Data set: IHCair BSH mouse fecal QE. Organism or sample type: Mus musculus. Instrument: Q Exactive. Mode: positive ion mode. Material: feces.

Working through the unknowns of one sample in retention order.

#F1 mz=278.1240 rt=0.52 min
strong (>30%): 278.1238 [C11H20NO7+ (precursor)]
medium (5-30%): 173.0447 [C7H9O5+] 219.0502 [C8H11O7+ loss of C3H9N] 155.0341 113.0235 [C5H5O3+] 129.0184 [C5H5O4+]
weak (<5%): 232.1181 [C10H18NO5+ loss of CH2O2] 201.0394 [C8H9O6+ loss of C3H11NO] 130.0499 [C5H8NO3+] 214.1076 [C10H16NO4+ loss of CH2O2 + H2O] 85.0649 [C5H9O+] 168.1016 [C9H14NO2+] 104.1073 [C5H14NO+] 157.0494 [C7H9O4+] 84.0446 [C4H6NO+] 218.1028 [C9H16NO5+ loss of C2H4O2] 260.1140 [C11H18NO6+ loss of H2O] 183.0291 [C8H7O5+ loss of C3H13NO2] 87.0443 139.0029 197.0923 186.1126
Result: Tentatively C[N+](C)(C)CCOC(=O)CC(O)(CC(=O)O)C(=O)O (C11H20NO7, [M]+).
Chance of each structure for C11H20NO7 [M]+: C[N+](C)(C)CCOC(=O)CC(O)(CC(=O)O)C(=O)O: 58%; C[N+](C)(C)CCOC(=O)C(O)(CC(=O)O)CC(=O)O: 12%; C[N+](C)(C)CCOC(=O)CC(C(=O)O)C(O)C(=O)O: 6%; none of these: 24%

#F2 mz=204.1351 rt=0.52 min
strong (>30%): 204.1349 [C8H18N3O3+ (precursor)]
medium (5-30%): 158.1291 [C7H16N3O+ loss of CH2O2] 84.9599 138.0552 144.0658 [C6H10NO3+ loss of C2H8N2] 134.0813 [C5H12NO3+ loss of C3H6N2] 126.0552 [C6H8NO2+ loss of C2H10N2O] 162.9739 180.9838 84.0446 [C4H6NO+] 186.0766 98.0602 [C5H8NO+]
weak (<5%): 96.0447 [C5H6NO+] 123.0795 [C6H9N3+•] 168.0654 186.0226 117.0548 [C5H9O3+ loss of C3H9N3] 127.0391 97.0285 [C5H5O2+] 100.0760 [C5H10NO+] 88.0760 [C4H10NO+] 173.0919 [C7H13N2O3+ loss of CH5N]
Result: Ion formula probably C8H18N3O3+. A better scan would help confirm this.

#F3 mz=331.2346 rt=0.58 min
strong (>30%): 147.1131 [C6H15N2O2+] 331.2344 [C15H31N4O4+ (precursor)] 157.1339 [C8H17N2O+] 130.0864 [C6H12NO2+] 86.0967 [C5H12N+] 84.0811 [C5H10N+] 129.1024 [C6H13N2O+]
medium (5-30%): 185.1286 [C9H17N2O2+] 171.1495 [C9H19N2O+] 260.1975 [C12H26N3O3+ loss of C3H5NO] 187.1080 [C8H15N2O3+] 133.0610 [C4H9N2O3+] 199.1443 [C10H19N2O2+] 100.0757 [C5H10NO+]
weak (<5%): 150.0551 [C8H8NO2+] 116.0708 [C5H10NO2+] 87.0553 [C3H7N2O+] 225.1234 173.0922 151.0580 84.0445 110.0712
Result: [M+H]+ of C15H30N4O4; a weak lead is alanylisoleucyllysine, CCC(C)C(NC(=O)C(C)N)C(=O)NC(CCCCN)C(=O)O or something close to it. Likely class: Polypeptides.
Chance of each structure for C15H30N4O4 [M+H]+: alanylisoleucyllysine, CCC(C)C(NC(=O)C(C)N)C(=O)NC(CCCCN)C(=O)O: 8%; alanylleucyllysine, CC(C)CC(NC(=O)C(C)N)C(=O)NC(CCCCN)C(=O)O: 6%; none of these: 86%

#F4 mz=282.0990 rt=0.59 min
strong (>30%): 282.1011 [C10H20NO6S+ (precursor)] 246.0797 [C10H16NO4S+ loss of 2 H2O] 236.0955 [C9H18NO4S+ loss of CH2O2] 133.0319 [C5H9O2S+] 150.0586 [C5H12NO2S+] 264.0903 [C10H18NO5S+ loss of H2O] 87.0443 [C4H7O2+] 170.0811 [C8H12NO3+]
medium (5-30%): 200.0740 [C9H14NO2S+ loss of CH6O4] 188.0920 [C8H14NO4+ loss of C2H6O2S] 218.0849 [C9H16NO3S+ loss of CH2O2 + H2O] 81.0337 [C5H5O+] 104.0531 [C4H10NS+] 182.0638 [C9H12NOS+] 264.0544 88.0394 [C3H6NO2+] 169.0585 132.0659 [C5H10NO3+] 114.0550 [C5H8NO2+] 229.0710 85.0288 [C4H5O2+] 86.0602 [C4H8NO+]
Result: Ion formula probably C10H20NO6S+.

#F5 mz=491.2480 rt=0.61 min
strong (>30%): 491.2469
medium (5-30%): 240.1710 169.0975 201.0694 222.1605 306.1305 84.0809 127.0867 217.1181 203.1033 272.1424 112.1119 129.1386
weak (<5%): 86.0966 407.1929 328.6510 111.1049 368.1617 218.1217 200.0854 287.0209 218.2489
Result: Small ions: 169.0975 C8H13N2O2+, 129.1386 C7H17N2+, 127.0867 C6H11N2O+, 112.1119 C7H14N+, 86.0966 C5H12N+, 84.0809 C5H10N+.

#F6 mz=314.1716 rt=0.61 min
strong (>30%): 217.1186 [C9H17N2O4+ loss of C5H7NO] 314.1713 [C14H24N3O5+ (precursor)]
medium (5-30%): 152.0708 [C8H10NO2+] 153.0784 [C8H11NO2+•] 136.0620 296.1138 126.0552 [C6H8NO2+] 195.1130 [C10H15N2O2+] 98.0603 [C5H8NO+] 199.1083 [C9H15N2O3+] 272.1611 [C12H22N3O4+ loss of C2H2O] 226.1551 [C11H20N3O2+ loss of C3H4O3] 110.0715 [C5H8N3+]
weak (<5%): 97.0286 [C5H5O2+] 296.1575 268.1663 [C13H22N3O3+ loss of CH2O2] 167.1178 [C9H15N2O+] 84.0809 [C5H10N+] 278.1028 213.1223 171.1133 194.0825
Result: [M+H]+ of C14H23N3O5; a weak lead is Pro-Pro-Thr, CC(O)C(NC(=O)C1CCCN1C(=O)C1CCCN1)C(=O)O or something close to it. Likely class: Polypeptides.
Chance of each structure for C14H23N3O5 [M+H]+: Pro-Pro-Thr, CC(O)C(NC(=O)C1CCCN1C(=O)C1CCCN1)C(=O)O: 56%; none of these: 44%

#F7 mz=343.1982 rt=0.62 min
strong (>30%): 244.1296 [C10H18N3O4+ loss of C5H9NO] 343.1983 [C15H27N4O5+ (precursor)] 147.0766 [C5H11N2O3+] 326.1717 [C15H24N3O5+ loss of NH3]
medium (5-30%): 130.0501 [C5H8NO3+] 197.1287 [C10H17N2O2+] 227.1028 [C10H15N2O4+] 100.0757 [C5H10NO+] 309.1438
weak (<5%): 112.0509 [C4H6N3O+] 246.1449 [C10H20N3O4+ loss of C5H7NO] 84.0444 101.0709 215.1391 152.1073 210.0872 116.0707 232.0644 229.1175 115.0867 280.1665 211.1078
Result: [M+H]+ of C15H26N4O5; a weak lead is Val-Pro-Gln, CC(C)C(N)C(=O)N1CCCC1C(=O)NC(CCC(N)=O)C(=O)O or something close to it.
Chance of each structure for C15H26N4O5 [M+H]+: Val-Pro-Gln, CC(C)C(N)C(=O)N1CCCC1C(=O)NC(CCC(N)=O)C(=O)O: 56%; none of these: 44%

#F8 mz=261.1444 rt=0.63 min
strong (>30%): 261.1450 [C11H21N2O5+ (precursor)]
medium (5-30%): 215.1393 [C10H19N2O3+ loss of CH2O2] 84.0810 [C5H10N+] 243.0437
weak (<5%): 86.0967 [C5H12N+] 114.0554 [C5H8NO2+] 130.0866 [C6H12NO2+] 129.1022 [C6H13N2O+] 140.0165 158.0271 130.0501 [C5H8NO3+] 132.0115 100.0760 [C5H10NO+] 197.0555 144.1217 84.0445 [C4H6NO+] 243.1334 [C11H19N2O4+ loss of H2O] 147.0764 [C5H11N2O3+] 152.0712 [C8H10NO2+] 143.1180 [C7H15N2O+] 88.0393 [C3H6NO2+] 86.0604 [C4H8NO+]
Result: [M+H]+ of C11H20N2O5; a weak lead is Leu-Glu, CC(C)CC(N)C(=O)NC(CCC(=O)O)C(=O)O or something close to it. A better scan would help confirm this.
Chance of each structure for C11H20N2O5 [M+H]+: Isoleucylglutamate, CCC(C)C(N)C(=O)NC(CCC(=O)O)C(=O)O: 12%; Leu-Glu, CC(C)CC(N)C(=O)NC(CCC(=O)O)C(=O)O: 6%; none of these: 82%

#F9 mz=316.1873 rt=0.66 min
strong (>30%): 217.1186 [C9H17N2O4+ loss of C5H9NO] 299.1605 [C14H23N2O5+ loss of NH3] 316.1871 [C14H26N3O5+ (precursor)]
medium (5-30%): 100.0758 [C5H10NO+]
weak (<5%): 197.1285 [C10H17N2O2+] 199.1078 [C9H15N2O3+] 255.1343 152.1070 116.0708 252.1002 281.1496 130.0501
Result: [M+H]+ of C14H25N3O5; a weak lead is Val-Pro-Thr, CC(C)C(N)C(=O)N1CCCC1C(=O)NC(C(=O)O)C(C)O or something close to it. Likely class: Carboxylic acids and derivatives.

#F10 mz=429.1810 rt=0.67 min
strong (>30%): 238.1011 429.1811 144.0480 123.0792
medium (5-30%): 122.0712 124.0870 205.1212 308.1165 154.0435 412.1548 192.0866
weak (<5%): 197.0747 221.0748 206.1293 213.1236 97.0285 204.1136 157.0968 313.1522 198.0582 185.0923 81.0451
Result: Candidate ion formulas, none certain: C18H29N4O6S+ 0.75. If right, neutral C18H28N4O6S, [M+H]+. Under C18H29N4O6S+: main product ions: 412.1548 C18H26N3O6S+, 308.1165 C12H22NO6S+, 238.1011 C11H16N3OS+, 221.0748 C11H13N2OS+, 197.0747 C9H13N2OS+, 192.0866 C7H14NO5+, 154.0435 C6H8N3S+, 144.0480 C6H10NOS+, 124.0870 C6H10N3+, 122.0712 C6H8N3+.

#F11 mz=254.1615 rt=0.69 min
strong (>30%): 254.1616 [C11H20N5O2+ (precursor)] 195.1131 [C10H15N2O2+ loss of CH5N3] 194.1291 [C10H16N3O+ loss of CH4N2O]
medium (5-30%): 163.0756 167.1183 [C9H15N2O+ loss of C2H5N3O] 237.1348 [C11H17N4O2+ loss of NH3]
weak (<5%): 190.0867 166.1342 [C9H16N3+ loss of C2H4N2O2] 208.0965 220.1086 236.0585 126.0222 125.0713 [C6H9N2O+] 208.0647 212.1392 145.0647 98.0601 218.0486 144.0812 219.0659 97.0762 154.0865
Result: [M+H]+ of C11H19N5O2; a weak lead is Verpacamide A, NC(N)=NCCCC1NC(=O)C2CCCN2C1=O or something close to it. Likely class: Carboxylic acids and derivatives.
Chance of each structure for C11H19N5O2 [M+H]+: Verpacamide A, NC(N)=NCCCC1NC(=O)C2CCCN2C1=O: 56%; none of these: 44%

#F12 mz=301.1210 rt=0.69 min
strong (>30%): 152.0708 [C8H10NO2+]
medium (5-30%): 134.0601 [C8H8NO+] 150.0585 [C5H12NO2S+] 283.1299 301.1218 [C13H21N2O4S+ (precursor)] 151.0869 [C8H11N2O+]
weak (<5%): 133.0320 [C5H9O2S+] 158.0814 284.1119 104.0529 237.1235 84.0811 197.1281 124.0763 108.0809 86.0966 202.1190
Result: Tentatively CSCCC(NCc1c(CO)cnc(C)c1O)C(=O)O (C13H20N2O4S, [M+H]+).
Chance of each structure for C13H20N2O4S [M+H]+: CSCCC(NCc1c(CO)cnc(C)c1O)C(=O)O: 70%; none of these: 30%

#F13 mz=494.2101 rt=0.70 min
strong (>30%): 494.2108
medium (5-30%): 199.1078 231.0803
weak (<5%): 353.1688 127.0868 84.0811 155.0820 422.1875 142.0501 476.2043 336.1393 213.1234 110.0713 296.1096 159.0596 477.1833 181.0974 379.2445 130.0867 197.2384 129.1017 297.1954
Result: Small ions: 155.0820 C7H11N2O2+, 142.0501 C6H8NO3+, 130.0867 C6H12NO2+, 127.0868 C6H11N2O+, 110.0713 C5H8N3+, 84.0811 C5H10N+.

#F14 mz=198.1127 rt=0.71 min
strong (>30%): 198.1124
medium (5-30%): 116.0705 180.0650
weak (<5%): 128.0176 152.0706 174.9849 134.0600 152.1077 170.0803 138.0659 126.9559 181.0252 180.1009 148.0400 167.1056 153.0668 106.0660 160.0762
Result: Ion formula C10H16NO3+; adduct and structure open.

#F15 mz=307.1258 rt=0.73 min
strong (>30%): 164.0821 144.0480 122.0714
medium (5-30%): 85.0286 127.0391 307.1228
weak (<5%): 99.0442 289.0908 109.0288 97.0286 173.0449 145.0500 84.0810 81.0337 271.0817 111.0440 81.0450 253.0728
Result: Small ions: 127.0391 C6H7O3+, 85.0286 C4H5O2+.

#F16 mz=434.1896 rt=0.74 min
strong (>30%): 434.1895 [C17H32N5O4S2+ (precursor)]
medium (5-30%): 169.0973 [C8H13N2O2+] 201.0694 323.1573 [C12H27N4O2S2+] 127.0867 [C6H11N2O+] 416.1788 [C17H30N5O3S2+ loss of H2O]
weak (<5%): 306.1307 [C12H24N3O2S2+] 392.1785 [C15H30N5O3S2+ loss of C2H2O] 257.1974 [C12H25N4O2+] 240.1711 [C12H22N3O2+] 235.0572 272.1430 [C12H22N3O2S+] 112.1121 [C7H14N+] 183.1130 [C9H15N2O2+] 112.0394 [C5H6NO2+] 374.1682 [C15H28N5O2S2+ loss of C2H4O2] 266.0993 [C9H20N3O2S2+] 304.1147 [C12H22N3O2S2+] 159.0588 [C6H11N2OS+] 375.1524 [C15H27N4O3S2+ loss of C2H5NO] 417.1634 [C17H29N4O4S2+ loss of NH3] 151.0868 [C8H11N2O+]
Result: Ion C17H32N5O4S2+, likely [M+H]+ of C17H31N5O4S2; structure open. Likely class: Carboxylic acids and derivatives.

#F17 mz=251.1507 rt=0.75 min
strong (>30%): 152.0821 [C7H10N3O+ loss of C5H9NO] 180.0769 [C8H10N3O2+ loss of C4H9N] 110.0714 [C5H8N3+]
medium (5-30%): 251.1513 [C12H19N4O2+ (precursor)] 86.0966 [C5H12N+]
weak (<5%): 223.1554 166.0611 188.0927 178.1338 175.1179
Result: Ion C12H19N4O2+, likely [M+H]+ of C12H18N4O2; structure open.
Chance of each structure: CC(=O)NC(Cc1cnc[nH]1)C(=O)N1CCCC1 as [M+H]+ (in silico): 14%; CC(C)C(N)CC(=O)NC(Cc1cnc[nH]1)C(=O)O as [M+H-H2O]+: 4%; 2-(3-aminohexanoylamino)-3-(1H-imidazol-5-yl)propanoic acid, CCCC(N)CC(=O)NC(Cc1cnc[nH]1)C(=O)O as [M+H-H2O]+: 4%; none of these: 78%

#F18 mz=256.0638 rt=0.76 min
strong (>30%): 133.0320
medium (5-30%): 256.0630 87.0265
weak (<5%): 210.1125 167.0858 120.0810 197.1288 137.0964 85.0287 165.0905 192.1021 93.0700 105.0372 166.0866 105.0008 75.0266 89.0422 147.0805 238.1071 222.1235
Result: Candidate ion formulas, none certain: C11H14NO4S+ 0.75. If right, neutral C11H13NO4S, [M+H]+. Under C11H14NO4S+: peaks explained: 133.0320 C5H9O2S+, 87.0265 C4H7S+.

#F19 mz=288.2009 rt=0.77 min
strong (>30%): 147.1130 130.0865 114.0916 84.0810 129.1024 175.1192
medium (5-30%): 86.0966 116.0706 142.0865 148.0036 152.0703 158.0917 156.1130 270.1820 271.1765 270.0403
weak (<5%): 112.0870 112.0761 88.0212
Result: Small ions: 156.1130 C7H14N3O+, 147.1130 C6H15N2O2+, 142.0865 C7H12NO2+, 130.0865 C6H12NO2+, 116.0706 C5H10NO2+, 114.0916 C6H12NO+, 86.0966 C5H12N+, 84.0810 C5H10N+.

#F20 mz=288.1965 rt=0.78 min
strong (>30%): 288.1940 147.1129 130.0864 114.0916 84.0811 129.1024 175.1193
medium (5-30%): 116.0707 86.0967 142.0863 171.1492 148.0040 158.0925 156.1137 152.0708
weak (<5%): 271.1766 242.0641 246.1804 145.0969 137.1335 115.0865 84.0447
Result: Small ions: 152.0708 C8H10NO2+, 142.0863 C7H12NO2+, 130.0864 C6H12NO2+, 116.0707 C5H10NO2+, 114.0916 C6H12NO+, 86.0967 C5H12N+, 84.0811 C5H10N+.

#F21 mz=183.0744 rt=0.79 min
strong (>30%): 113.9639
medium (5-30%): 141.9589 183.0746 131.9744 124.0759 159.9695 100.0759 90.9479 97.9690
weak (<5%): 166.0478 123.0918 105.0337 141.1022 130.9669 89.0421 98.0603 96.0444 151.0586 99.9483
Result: Small ions: 100.0759 C5H10NO+.

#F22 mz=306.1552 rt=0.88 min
strong (>30%): 306.1550 [C13H24NO7+ (precursor)] 229.0711 [C10H13O6+ loss of C3H11NO] 183.0290
medium (5-30%): 185.0445 139.0029 155.0343 [C7H7O4+] 198.0584 260.1501 [C12H22NO5+ loss of CH2O2] 157.0139 [C6H5O5+] 201.0763 [C9H13O5+] 157.0498 [C7H9O4+]
weak (<5%): 174.0466 113.0235 [C5H5O3+] 210.0582 87.0441 111.0440 218.1028 86.0966 186.0578 173.0433 110.0712 110.8740
Result: Ion formula probably C13H24NO7+.
